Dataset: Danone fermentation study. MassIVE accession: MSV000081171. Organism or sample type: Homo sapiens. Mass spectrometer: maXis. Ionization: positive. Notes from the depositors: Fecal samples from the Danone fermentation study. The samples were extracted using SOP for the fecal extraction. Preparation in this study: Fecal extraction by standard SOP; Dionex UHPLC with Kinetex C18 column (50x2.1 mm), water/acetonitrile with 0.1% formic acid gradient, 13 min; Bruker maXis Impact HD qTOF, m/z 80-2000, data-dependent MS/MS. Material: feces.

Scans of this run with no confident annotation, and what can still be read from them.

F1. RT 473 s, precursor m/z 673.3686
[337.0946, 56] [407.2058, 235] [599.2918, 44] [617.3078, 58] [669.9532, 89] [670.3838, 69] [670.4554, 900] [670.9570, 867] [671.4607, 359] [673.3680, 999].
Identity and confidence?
Best ion formula, uncertain: C39H54NaO8+. This ion alone may not settle the call. Some main peaks are unassigned, so the spectrum may be mixed.

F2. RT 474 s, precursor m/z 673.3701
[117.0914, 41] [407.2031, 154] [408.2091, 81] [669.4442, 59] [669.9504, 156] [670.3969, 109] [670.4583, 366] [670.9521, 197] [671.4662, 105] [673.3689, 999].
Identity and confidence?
Best ion formula, uncertain: C39H54NaO8+. This ion alone may not settle the call.

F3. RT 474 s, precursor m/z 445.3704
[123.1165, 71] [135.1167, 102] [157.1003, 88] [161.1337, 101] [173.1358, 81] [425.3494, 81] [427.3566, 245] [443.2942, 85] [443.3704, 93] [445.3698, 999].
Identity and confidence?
Best ion formula, uncertain: C29H49O3+. This scan alone may not settle the call.

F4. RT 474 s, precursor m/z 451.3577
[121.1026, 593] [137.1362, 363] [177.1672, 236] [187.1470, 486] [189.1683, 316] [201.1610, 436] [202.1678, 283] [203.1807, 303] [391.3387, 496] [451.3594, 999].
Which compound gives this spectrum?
Composition C31H47O2+; not identified further.

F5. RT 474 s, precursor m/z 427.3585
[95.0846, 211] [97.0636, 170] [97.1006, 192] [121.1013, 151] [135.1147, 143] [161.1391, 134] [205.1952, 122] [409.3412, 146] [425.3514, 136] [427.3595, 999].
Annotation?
Best ion formula, uncertain: C29H47O2+. This scan alone may not settle the call.

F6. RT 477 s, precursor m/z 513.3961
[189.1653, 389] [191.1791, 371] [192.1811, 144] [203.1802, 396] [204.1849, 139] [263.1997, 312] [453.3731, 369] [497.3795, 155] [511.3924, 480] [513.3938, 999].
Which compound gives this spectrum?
Composition C33H53O4+; not identified further. This scan alone may not settle the call.

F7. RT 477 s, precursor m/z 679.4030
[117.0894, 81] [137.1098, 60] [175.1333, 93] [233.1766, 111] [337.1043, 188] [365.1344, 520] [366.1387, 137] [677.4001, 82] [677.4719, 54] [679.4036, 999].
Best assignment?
Best ion formula, uncertain: C37H59O11+. This scan alone may not settle the call.

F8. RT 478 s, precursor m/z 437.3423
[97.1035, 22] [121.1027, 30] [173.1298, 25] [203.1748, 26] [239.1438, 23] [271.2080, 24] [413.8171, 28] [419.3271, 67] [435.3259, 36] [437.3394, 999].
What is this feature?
Best ion formula, uncertain: C30H45O2+.

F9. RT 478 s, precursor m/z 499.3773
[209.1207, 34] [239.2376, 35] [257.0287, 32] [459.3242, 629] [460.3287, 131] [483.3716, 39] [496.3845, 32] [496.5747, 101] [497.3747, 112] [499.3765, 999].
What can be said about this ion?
Best ion formula, uncertain: C30H52NaO4+. This scan alone may not settle the call.

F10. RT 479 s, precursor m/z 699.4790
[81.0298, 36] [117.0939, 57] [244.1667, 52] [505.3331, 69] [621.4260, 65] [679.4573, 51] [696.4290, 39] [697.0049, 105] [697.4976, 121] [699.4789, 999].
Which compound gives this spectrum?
Best ion formula, uncertain: C40H68NaO8+. This ion alone may not settle the call.

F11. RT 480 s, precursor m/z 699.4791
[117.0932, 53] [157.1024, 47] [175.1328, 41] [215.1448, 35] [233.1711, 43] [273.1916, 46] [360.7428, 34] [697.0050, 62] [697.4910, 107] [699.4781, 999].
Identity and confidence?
Best ion formula, uncertain: C40H68NaO8+. This ion alone may not settle the call.

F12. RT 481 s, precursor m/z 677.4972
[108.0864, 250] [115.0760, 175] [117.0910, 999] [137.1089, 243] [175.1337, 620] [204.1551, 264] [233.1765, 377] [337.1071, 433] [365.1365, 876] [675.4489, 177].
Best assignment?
Best ion formula, uncertain: C40H69O8+. This scan alone may not settle the call.

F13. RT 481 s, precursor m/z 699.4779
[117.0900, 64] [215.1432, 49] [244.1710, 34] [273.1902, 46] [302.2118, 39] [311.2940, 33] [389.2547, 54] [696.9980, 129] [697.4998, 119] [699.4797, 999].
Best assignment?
Best ion formula, uncertain: C40H68NaO8+. This ion alone may not settle the call.

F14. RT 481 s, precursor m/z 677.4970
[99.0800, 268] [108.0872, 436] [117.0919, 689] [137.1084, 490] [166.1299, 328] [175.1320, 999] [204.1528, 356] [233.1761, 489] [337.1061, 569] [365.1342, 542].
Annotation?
Best ion formula, uncertain: C40H69O8+. This scan alone may not settle the call.

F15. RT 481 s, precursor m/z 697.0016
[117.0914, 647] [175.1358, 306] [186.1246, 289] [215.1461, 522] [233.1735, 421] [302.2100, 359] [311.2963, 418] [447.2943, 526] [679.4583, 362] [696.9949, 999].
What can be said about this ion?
Fragments with one fitting formula: 117.0914 C6H13O2+.
